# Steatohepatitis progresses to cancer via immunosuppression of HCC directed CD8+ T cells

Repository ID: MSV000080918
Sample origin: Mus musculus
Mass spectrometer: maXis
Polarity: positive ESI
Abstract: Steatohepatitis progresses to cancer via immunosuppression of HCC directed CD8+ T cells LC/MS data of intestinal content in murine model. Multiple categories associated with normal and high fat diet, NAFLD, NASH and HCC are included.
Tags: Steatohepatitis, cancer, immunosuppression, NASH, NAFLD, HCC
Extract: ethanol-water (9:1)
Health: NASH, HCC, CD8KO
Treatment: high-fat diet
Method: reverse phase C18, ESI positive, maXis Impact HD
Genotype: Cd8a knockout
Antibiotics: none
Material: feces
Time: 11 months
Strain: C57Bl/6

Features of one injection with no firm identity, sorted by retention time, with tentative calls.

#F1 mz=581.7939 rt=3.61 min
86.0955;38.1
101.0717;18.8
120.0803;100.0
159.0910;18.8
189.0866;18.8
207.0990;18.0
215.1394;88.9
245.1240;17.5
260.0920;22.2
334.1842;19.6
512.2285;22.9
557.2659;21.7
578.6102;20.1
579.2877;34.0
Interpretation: Low-mass fragments fit 101.0717 C4H9N2O+, 86.0955 C5H12N+.

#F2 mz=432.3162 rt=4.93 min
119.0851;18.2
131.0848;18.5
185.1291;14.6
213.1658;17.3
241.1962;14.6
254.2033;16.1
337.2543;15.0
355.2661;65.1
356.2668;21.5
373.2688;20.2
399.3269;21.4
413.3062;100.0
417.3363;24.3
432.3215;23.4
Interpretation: Tentative composition C26H42NO4+. This scan alone may not settle the call.

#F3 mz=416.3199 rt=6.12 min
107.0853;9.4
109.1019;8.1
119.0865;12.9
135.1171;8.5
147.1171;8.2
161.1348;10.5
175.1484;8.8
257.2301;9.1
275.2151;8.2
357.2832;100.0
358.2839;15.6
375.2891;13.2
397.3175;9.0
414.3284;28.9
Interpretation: Tentative composition C26H42NO3+. This scan alone may not settle the call. Much of the strong signal is not assigned to this ion.

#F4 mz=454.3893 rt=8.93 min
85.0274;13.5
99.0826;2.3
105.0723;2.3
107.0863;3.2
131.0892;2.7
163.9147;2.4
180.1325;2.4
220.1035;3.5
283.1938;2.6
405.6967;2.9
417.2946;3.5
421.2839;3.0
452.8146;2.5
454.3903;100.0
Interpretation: Ion formula C27H52NO4+; adduct and structure open. This scan alone may not settle the call.

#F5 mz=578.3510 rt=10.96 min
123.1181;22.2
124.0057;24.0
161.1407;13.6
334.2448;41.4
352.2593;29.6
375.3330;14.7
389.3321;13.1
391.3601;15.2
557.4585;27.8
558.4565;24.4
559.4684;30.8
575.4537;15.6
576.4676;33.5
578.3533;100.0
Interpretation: Low-mass fragments fit 161.1407 C6H17N4O+, 123.1181 C9H15+.

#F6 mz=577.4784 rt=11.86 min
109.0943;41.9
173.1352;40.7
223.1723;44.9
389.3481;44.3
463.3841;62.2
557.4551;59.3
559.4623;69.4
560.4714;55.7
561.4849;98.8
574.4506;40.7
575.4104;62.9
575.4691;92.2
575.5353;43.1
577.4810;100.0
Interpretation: Tentative composition C36H65O5+. This scan alone may not settle the call. Much of the strong signal is not assigned to this ion.

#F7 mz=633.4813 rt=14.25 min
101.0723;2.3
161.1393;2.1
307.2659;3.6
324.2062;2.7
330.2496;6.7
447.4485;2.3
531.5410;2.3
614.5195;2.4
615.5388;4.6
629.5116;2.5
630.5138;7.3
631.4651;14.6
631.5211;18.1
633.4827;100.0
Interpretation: Low-mass fragments fit 161.1393 C6H17N4O+, 101.0723 C4H9N2O+.

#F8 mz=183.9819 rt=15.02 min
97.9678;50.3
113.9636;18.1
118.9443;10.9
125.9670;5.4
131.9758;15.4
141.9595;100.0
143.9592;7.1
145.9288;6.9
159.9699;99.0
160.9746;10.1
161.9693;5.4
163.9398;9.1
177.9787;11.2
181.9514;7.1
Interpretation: Reads as inorganic or metal-containing ion. (p = 0.80)
